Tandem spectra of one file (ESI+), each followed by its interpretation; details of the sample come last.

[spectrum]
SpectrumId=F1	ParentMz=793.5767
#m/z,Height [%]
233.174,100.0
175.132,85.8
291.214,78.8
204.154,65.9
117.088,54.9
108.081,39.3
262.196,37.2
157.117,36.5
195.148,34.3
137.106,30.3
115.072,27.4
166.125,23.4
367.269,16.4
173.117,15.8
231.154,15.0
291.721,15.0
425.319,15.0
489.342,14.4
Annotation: Best ion formula, uncertain: C46H82O8P+. Another ion of the same compound would help confirm this. Retention time: 381 s.

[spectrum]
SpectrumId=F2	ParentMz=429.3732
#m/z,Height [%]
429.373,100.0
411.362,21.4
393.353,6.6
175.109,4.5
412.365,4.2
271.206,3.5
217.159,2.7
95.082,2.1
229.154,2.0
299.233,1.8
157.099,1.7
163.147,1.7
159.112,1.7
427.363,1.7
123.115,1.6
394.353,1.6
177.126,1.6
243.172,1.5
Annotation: Ion C29H49O2+, likely [M+H]+ of C29H48O2; structure open. Retention time: 365 s.
Structure candidates for C29H48O2 [M+H]+, most likely first: CCC(CCC(C)C1CCC2C3C(=O)C=C4CC(O)CCC4(C)C3CCC12C)C(C)C: 0.12 | CCC(CCC(C)C1CCC2C3C(C=O)=C4CC(O)CCC4(C)C3CCC12C)C(C)C: 0.08 | Stigmastane-3,6-dione, CCC(CCC(C)C1CCC2C3CC(=O)C4CC(=O)CCC4(C)C3CCC12C)C(C)C: 0.04 | none of these: 0.76
Peaks: 429.373: C29H49O2+ precursor | 411.362: C29H47O+ | 393.353: C29H45+ | 299.233: C21H31O+ | 271.206: C19H27O+ | 243.172: C17H23O+ | 217.159: C15H21O+ | 177.126: C12H17O+ | 163.147: C12H19+ | 157.099: C12H13+ | 123.115: C9H15+

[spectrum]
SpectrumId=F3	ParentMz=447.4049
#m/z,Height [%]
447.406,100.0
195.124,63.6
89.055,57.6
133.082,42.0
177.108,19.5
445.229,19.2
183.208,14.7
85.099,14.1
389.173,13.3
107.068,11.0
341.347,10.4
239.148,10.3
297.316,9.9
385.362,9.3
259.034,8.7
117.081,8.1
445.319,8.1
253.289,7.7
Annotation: Best ion formula, uncertain: C26H55O5+. Some main peaks are unassigned, so the spectrum may be mixed. Retention time: 366 s.

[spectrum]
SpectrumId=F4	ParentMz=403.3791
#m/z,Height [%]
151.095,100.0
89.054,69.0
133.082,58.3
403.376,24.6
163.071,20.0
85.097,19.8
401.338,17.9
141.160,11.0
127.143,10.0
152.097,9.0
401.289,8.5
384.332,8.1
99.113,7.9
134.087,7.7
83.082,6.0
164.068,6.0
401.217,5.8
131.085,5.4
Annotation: Tentatively 2-[2-(2-octadecoxyethoxy)ethoxy]ethanol, CCCCCCCCCCCCCCCCCCOCCOCCOCCO or a related isomer (C24H50O4, [M+H]+). Some main peaks are unassigned, so the spectrum may be mixed. Retention time: 366 s.

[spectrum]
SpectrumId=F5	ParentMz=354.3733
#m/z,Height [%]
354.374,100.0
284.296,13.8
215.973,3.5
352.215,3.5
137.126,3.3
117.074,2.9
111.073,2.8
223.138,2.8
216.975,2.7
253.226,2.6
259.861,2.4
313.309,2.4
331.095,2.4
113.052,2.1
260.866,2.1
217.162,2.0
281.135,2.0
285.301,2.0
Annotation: Best ion formula, uncertain: C23H48NO+. This scan alone may not settle the call. Retention time: 369 s.

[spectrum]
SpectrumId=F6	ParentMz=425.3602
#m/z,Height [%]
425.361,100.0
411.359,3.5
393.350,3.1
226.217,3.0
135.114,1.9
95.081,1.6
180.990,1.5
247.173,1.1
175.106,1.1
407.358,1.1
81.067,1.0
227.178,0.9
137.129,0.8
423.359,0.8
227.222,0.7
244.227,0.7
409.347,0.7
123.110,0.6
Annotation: The ion is C24H50NaO4+. Another ion of the same compound would help confirm this. Retention time: 367 s.

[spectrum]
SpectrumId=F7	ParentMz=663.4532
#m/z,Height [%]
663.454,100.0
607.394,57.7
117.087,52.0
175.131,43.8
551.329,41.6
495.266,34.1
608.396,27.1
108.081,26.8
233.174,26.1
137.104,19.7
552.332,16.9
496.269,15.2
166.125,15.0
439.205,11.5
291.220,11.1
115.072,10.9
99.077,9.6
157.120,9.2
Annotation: The ion is C42H64O4P+. This scan alone may not settle the call. Retention time: 382 s.

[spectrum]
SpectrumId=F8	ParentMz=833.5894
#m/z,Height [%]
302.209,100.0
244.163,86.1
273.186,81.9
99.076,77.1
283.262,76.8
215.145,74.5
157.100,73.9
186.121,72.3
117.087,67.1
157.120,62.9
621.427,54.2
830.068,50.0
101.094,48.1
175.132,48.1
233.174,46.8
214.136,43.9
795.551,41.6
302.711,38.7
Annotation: A weak lead: PC 40:7, C48H82NO8P, [M+H]+. The selected precursor is its M+1 isotope peak. Retention time: 390 s.

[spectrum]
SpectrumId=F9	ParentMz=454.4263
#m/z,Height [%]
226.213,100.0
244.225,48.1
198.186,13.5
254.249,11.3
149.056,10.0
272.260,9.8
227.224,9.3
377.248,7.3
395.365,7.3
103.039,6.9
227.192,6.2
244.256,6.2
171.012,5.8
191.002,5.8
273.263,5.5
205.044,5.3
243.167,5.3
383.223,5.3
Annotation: Best ion formula, uncertain: C28H56NO3+. Some main peaks are unassigned, so the spectrum may be mixed. Retention time: 392 s.

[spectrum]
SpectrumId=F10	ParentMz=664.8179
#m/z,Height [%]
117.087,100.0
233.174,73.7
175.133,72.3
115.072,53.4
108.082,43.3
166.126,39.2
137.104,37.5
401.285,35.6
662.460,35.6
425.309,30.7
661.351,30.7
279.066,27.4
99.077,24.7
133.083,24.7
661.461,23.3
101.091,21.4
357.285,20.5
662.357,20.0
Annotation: Fragments with one fitting formula: 108.082 C7H10N+. No confident formula. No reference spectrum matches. Retention time: 370 s.

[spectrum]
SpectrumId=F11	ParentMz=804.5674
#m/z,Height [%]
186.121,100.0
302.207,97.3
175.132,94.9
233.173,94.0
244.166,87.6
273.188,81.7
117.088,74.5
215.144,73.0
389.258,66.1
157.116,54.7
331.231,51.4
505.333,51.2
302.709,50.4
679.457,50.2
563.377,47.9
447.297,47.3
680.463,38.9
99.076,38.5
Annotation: Best ion formula, uncertain: C45H79N3O7P+. Another ion of the same compound would help confirm this. Retention time: 381 s.
Peaks: 680.463: C38H67NO7P+ | 563.377: C28H56N2O7P+ | 505.333: C25H50N2O6P+ | 233.173: C12H25O4+ | 215.144: C15H19O+ | 175.132: C9H19O3+

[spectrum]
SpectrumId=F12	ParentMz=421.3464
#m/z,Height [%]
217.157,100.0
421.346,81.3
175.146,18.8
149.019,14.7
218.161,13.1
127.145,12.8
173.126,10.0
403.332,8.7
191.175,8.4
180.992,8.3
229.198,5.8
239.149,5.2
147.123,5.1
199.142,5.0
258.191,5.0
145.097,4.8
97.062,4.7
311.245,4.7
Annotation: Best ion formula, uncertain: C30H45O+. This scan alone may not settle the call. Retention time: 372 s.
Structure candidates for C30H46O2 [M+H-H2O]+, most likely first: CC(C)C1C(O)CC2(C)CCC3(C)C(=CCC4C5(C)C=CC(=O)C(C)(C)C5CCC43C)C12: 0.10 | none of these: 0.90
Peaks: 421.346: C30H45O+ precursor | 403.332: C30H43+ | 217.157: C15H21O+ | 175.146: C13H19+

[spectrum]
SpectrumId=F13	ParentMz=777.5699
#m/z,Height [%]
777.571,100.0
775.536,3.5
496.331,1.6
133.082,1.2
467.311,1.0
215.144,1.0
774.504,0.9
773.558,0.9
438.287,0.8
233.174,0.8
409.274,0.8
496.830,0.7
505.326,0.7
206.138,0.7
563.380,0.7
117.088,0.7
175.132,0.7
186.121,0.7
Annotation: Best ion formula, uncertain: C40H82NaO12+. Another ion of the same compound would help confirm this. Retention time: 359 s.

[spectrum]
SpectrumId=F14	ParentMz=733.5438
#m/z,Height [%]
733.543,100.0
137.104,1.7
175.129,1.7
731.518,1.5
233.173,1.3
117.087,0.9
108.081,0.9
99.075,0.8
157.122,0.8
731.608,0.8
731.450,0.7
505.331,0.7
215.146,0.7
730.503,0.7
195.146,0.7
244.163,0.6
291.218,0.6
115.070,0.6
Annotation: The ion is C38H78NaO11+. Another ion of the same compound would help confirm this. Retention time: 360 s.

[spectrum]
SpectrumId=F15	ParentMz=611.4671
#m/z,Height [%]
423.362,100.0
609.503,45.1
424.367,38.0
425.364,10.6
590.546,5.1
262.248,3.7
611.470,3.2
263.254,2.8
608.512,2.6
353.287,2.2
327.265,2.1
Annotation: Ion C39H63O5+, likely [M+H]+ of C39H62O5; structure open. This scan alone may not settle the call. Retention time: 373 s.
Peaks: 611.470: C39H63O5+ precursor | 425.364: C26H49O4+ | 423.362: C30H47O+

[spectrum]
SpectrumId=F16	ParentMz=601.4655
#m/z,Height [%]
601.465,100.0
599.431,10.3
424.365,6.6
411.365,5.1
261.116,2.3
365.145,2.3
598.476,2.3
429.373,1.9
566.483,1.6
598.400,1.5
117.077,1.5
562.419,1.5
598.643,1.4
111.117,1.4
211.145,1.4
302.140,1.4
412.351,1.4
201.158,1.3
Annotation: The ion is C32H66NaO8+. Another ion of the same compound would help confirm this. Retention time: 365 s.

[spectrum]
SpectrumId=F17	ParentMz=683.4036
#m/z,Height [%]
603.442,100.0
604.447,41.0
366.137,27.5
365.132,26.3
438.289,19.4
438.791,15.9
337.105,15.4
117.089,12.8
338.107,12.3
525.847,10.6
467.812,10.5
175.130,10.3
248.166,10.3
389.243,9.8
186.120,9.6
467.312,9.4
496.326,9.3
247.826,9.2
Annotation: Best ion formula, uncertain: C31H64NaO12S+. This scan alone may not settle the call. Retention time: 378 s.

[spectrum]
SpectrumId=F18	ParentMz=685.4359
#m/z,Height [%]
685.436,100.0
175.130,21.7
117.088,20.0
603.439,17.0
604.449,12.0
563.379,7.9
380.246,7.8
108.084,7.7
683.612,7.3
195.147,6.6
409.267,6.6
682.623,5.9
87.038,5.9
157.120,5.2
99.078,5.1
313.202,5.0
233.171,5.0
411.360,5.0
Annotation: The ion is C42H63NaO4P+. Another ion of the same compound would help confirm this. Retention time: 382 s.

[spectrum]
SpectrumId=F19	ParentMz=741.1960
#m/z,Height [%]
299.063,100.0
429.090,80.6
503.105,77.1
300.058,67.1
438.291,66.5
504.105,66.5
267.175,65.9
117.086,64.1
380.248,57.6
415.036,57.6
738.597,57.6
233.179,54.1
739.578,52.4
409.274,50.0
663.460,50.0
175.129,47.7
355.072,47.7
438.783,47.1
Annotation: Reads as siloxane background ion. This scan alone may not settle the call. Retention time: 386 s.

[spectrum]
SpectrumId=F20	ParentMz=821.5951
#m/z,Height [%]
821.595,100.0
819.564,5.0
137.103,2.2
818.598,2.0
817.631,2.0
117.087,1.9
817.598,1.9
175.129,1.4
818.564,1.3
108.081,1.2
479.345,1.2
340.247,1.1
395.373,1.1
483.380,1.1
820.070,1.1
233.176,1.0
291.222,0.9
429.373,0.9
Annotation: Best ion formula, uncertain: C42H86NaO13+. Another ion of the same compound would help confirm this. Retention time: 359 s.

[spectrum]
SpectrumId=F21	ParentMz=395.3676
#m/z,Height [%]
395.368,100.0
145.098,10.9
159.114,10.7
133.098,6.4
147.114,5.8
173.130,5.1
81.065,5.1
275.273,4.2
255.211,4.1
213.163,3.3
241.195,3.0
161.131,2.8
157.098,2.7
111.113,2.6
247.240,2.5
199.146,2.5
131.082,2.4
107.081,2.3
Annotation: Best ion formula, uncertain: C29H47+. This scan alone may not settle the call. Retention time: 359 s.

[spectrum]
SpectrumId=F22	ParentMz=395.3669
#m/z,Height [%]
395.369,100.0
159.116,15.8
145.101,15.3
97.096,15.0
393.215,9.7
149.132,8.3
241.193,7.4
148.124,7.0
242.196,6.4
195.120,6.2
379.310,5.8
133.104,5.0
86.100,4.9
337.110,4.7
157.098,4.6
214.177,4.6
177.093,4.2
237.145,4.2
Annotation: Best ion formula, uncertain: C29H47+. This scan alone may not settle the call. Retention time: 393 s.

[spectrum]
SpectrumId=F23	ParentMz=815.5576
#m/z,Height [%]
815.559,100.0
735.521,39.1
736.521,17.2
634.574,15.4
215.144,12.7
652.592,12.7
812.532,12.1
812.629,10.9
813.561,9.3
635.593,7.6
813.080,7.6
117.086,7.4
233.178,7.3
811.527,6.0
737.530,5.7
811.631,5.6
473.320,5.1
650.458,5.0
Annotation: Best ion formula, uncertain: C46H81NaO8P+. Another ion of the same compound would help confirm this. Retention time: 379 s.

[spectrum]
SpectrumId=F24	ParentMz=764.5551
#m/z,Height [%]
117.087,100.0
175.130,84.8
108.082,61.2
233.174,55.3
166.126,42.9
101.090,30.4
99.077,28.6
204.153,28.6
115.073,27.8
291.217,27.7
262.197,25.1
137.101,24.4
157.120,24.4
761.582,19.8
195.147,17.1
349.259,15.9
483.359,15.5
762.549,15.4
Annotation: Best ion formula, uncertain: C42H79NNaO9+. Another ion of the same compound would help confirm this. Retention time: 371 s.

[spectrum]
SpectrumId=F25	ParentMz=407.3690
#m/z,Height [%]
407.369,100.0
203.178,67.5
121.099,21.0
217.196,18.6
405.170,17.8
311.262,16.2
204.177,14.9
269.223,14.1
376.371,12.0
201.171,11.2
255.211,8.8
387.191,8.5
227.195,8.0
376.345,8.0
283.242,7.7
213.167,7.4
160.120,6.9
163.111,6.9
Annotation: The ion is C30H47+. This scan alone may not settle the call. Retention time: 386 s.
Peaks: 407.369: C30H47+ precursor | 283.242: C21H31+ | 269.223: C20H29+ | 255.211: C19H27+ | 217.196: C16H25+ | 203.178: C15H23+ | 121.099: C9H13+

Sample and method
Species: Homo sapiens
Instrument: maXis
Material: skin
Clinical group: healthy
Title: DrugMetabolism
Tags: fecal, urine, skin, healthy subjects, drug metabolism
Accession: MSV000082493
